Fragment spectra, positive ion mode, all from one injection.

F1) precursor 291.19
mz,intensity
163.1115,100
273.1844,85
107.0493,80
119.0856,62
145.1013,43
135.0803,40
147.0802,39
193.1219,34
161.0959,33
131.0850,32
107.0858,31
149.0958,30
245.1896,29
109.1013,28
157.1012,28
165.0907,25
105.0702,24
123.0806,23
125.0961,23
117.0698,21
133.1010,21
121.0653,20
Fragments with one fitting formula: 157.1012 C12H13+, 145.1013 C11H13+, 133.1010 C10H13+, 131.0850 C10H11+, 125.0961 C8H13O+, 119.0856 C9H11+, 117.0698 C9H9+, 109.1013 C8H13+, 107.0858 C8H11+, 105.0702 C8H9+. RT = 248 s

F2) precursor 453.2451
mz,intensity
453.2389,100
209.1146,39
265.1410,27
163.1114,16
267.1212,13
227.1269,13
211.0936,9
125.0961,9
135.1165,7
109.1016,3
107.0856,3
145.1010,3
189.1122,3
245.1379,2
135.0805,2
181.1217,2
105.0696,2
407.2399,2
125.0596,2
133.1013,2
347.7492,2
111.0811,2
Fragments with one fitting formula: 163.1114 C11H15O+, 145.1010 C11H13+, 135.1165 C10H15+, 135.0805 C9H11O+, 125.0961 C8H13O+, 109.1016 C8H13+, 107.0856 C8H11+, 105.0696 C8H9+. RT = 256 s

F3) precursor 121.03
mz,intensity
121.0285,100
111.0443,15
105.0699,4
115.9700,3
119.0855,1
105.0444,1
No confident match or formula. RT = 248 s

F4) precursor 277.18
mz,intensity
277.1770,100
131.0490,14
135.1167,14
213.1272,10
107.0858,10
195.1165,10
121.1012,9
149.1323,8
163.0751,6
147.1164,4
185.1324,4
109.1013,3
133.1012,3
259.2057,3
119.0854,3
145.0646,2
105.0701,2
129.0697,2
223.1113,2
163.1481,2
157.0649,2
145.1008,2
Fragments with one fitting formula: 163.1481 C12H19+, 149.1323 C11H17+, 147.1164 C11H15+, 145.1008 C11H13+, 135.1167 C10H15+, 133.1012 C10H13+, 129.0697 C10H9+, 121.1012 C9H13+, 119.0854 C9H11+, 109.1013 C8H13+, 107.0858 C8H11+, 105.0701 C8H9+. RT = 248 s

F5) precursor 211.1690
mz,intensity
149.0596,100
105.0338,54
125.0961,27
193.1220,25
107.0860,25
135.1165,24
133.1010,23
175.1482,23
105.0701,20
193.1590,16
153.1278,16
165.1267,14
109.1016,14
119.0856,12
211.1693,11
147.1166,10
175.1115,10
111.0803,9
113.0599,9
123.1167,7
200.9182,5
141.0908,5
Fragments with one fitting formula: 153.1278 C10H17O+, 135.1165 C10H15+, 125.0961 C8H13O+, 123.1167 C9H15+, 113.0599 C6H9O2+, 111.0803 C7H11O+, 109.1016 C8H13+, 107.0860 C8H11+. RT = 252 s

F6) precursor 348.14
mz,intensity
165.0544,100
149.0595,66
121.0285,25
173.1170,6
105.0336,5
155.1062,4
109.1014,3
Fragments with one fitting formula: 173.1170 C9H17O3+. RT = 247 s

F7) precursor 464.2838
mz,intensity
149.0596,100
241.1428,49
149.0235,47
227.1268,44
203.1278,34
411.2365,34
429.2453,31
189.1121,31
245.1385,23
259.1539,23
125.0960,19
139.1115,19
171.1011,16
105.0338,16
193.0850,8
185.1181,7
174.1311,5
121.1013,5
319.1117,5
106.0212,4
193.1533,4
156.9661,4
Fragments with one fitting formula: 139.1115 C9H15O+, 125.0960 C8H13O+, 121.1013 C9H13+. RT = 253 s

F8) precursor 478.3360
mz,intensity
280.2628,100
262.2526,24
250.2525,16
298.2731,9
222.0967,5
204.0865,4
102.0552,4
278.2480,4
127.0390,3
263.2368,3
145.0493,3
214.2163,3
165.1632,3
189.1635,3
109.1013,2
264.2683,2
Not annotated. RT = 248 s

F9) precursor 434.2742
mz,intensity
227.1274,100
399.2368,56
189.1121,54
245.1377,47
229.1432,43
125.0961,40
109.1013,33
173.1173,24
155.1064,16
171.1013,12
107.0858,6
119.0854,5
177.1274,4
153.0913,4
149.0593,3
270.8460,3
Fragments with one fitting formula: 173.1173 C9H17O3+, 171.1013 C9H15O3+, 155.1064 C9H15O2+, 125.0961 C8H13O+, 109.1013 C8H13+, 107.0858 C8H11+. RT = 253 s

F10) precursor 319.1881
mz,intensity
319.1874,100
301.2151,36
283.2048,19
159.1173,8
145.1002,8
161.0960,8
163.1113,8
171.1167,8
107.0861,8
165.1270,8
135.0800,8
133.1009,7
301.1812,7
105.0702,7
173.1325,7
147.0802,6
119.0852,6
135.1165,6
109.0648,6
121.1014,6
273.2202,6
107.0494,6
Fragments with one fitting formula: 135.1165 C10H15+, 133.1009 C10H13+, 121.1014 C9H13+, 119.0852 C9H11+, 109.0648 C7H9O+, 107.0861 C8H11+, 107.0494 C7H7O+, 105.0702 C8H9+. RT = 247 s

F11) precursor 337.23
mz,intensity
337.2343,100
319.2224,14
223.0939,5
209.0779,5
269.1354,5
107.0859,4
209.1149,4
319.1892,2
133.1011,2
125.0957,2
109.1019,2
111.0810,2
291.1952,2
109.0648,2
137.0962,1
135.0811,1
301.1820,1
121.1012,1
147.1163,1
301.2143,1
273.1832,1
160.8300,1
Fragments with one fitting formula: 147.1163 C11H15+, 137.0962 C9H13O+, 133.1011 C10H13+, 121.1012 C9H13+, 111.0810 C7H11O+, 109.0648 C7H9O+, 107.0859 C8H11+. RT = 258 s

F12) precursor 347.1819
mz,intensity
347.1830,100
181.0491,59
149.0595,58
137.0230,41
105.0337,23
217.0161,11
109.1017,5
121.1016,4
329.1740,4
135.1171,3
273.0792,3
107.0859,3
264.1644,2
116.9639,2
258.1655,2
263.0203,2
Fragments with one fitting formula: 135.1171 C10H15+, 121.1016 C9H13+, 109.1017 C8H13+, 107.0859 C8H11+. RT = 259 s

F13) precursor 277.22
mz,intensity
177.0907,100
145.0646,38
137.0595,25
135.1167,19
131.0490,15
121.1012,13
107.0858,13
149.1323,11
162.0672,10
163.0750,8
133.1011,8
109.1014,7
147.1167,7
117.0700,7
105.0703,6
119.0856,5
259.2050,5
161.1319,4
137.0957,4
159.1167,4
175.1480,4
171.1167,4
Unassigned. RT = 250 s

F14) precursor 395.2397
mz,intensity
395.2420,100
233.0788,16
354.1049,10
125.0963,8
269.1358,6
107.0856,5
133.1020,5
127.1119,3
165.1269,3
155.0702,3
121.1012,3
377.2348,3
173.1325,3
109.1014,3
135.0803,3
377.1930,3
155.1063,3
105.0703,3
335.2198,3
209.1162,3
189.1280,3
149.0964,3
Fragments with one fitting formula: 173.1325 C13H17+, 155.0702 C8H11O3+, 149.0964 C10H13O+, 135.0803 C9H11O+, 127.1119 C8H15O+, 125.0963 C8H13O+, 121.1012 C9H13+, 109.1014 C8H13+, 107.0856 C8H11+, 105.0703 C8H9+. RT = 252 s

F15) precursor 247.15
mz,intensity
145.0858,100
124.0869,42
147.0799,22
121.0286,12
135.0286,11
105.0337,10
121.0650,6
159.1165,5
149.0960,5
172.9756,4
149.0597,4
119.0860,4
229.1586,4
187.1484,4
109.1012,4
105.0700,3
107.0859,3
No confident match or formula. RT = 254 s

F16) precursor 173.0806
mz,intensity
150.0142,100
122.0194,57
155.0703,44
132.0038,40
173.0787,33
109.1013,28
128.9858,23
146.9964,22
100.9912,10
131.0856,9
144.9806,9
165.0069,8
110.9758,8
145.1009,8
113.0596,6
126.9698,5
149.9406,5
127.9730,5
Fragments with one fitting formula: 155.0703 C8H11O3+, 113.0596 C6H9O2+. RT = 259 s

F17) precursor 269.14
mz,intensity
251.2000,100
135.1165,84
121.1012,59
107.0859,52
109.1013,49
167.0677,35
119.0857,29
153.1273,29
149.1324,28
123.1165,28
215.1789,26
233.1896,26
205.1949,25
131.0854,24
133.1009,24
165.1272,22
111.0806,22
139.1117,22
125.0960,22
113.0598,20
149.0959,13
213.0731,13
Fragments with one fitting formula: 165.1272 C11H17O+, 153.1273 C10H17O+, 149.1324 C11H17+, 149.0959 C10H13O+, 139.1117 C9H15O+, 135.1165 C10H15+, 133.1009 C10H13+, 131.0854 C10H11+, 125.0960 C8H13O+, 123.1165 C9H15+, 121.1012 C9H13+, 119.0857 C9H11+, 113.0598 C6H9O2+, 111.0806 C7H11O+, 109.1013 C8H13+, 107.0859 C8H11+. RT = 254 s

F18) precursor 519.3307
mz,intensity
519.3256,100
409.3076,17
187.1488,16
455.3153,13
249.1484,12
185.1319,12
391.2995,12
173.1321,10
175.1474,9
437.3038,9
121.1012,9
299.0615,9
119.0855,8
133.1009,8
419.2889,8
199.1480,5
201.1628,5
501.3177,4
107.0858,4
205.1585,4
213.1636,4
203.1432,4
Fragments with one fitting formula: 173.1321 C13H17+, 133.1009 C10H13+, 121.1012 C9H13+, 119.0855 C9H11+, 107.0858 C8H11+. RT = 253 s

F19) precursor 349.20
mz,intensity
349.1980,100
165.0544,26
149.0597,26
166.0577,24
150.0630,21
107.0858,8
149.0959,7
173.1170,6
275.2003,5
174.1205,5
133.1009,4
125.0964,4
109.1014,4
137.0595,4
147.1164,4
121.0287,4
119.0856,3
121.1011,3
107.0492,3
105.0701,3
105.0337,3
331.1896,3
Fragments with one fitting formula: 173.1170 C9H17O3+, 149.0959 C10H13O+, 147.1164 C11H15+, 133.1009 C10H13+, 125.0964 C8H13O+, 121.1011 C9H13+, 119.0856 C9H11+, 109.1014 C8H13+, 107.0858 C8H11+, 107.0492 C7H7O+, 105.0701 C8H9+. RT = 251 s

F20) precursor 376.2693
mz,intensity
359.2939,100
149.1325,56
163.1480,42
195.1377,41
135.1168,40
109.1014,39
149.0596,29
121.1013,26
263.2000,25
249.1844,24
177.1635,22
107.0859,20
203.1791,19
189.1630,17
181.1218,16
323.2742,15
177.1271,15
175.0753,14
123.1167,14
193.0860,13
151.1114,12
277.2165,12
Fragments with one fitting formula: 163.1480 C12H19+, 149.1325 C11H17+, 135.1168 C10H15+, 123.1167 C9H15+, 121.1013 C9H13+, 109.1014 C8H13+, 107.0859 C8H11+. RT = 253 s

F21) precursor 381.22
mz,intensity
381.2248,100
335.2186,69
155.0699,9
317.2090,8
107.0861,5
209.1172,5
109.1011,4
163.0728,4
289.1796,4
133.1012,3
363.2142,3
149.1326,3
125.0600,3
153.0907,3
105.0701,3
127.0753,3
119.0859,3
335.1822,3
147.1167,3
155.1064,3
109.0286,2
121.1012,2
Fragments with one fitting formula: 109.1011 C8H13+, 107.0861 C8H11+. RT = 250 s

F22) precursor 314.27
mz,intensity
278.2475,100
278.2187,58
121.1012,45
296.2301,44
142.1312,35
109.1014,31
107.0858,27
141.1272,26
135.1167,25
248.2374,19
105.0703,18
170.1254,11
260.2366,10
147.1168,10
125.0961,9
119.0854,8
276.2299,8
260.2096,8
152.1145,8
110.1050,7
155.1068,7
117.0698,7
Fragments with one fitting formula: 155.1068 C9H15O2+, 141.1272 C9H17O+, 125.0961 C8H13O+, 109.1014 C8H13+, 107.0858 C8H11+, 105.0703 C8H9+. RT = 249 s

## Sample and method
Listed for the study as a whole: Homo sapiens, Felis catus
MS platform: qExactive
Extract: 70% methanol swab extract
Method: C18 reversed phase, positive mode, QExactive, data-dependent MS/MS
Project: Fermentation Festival Samples GNPS
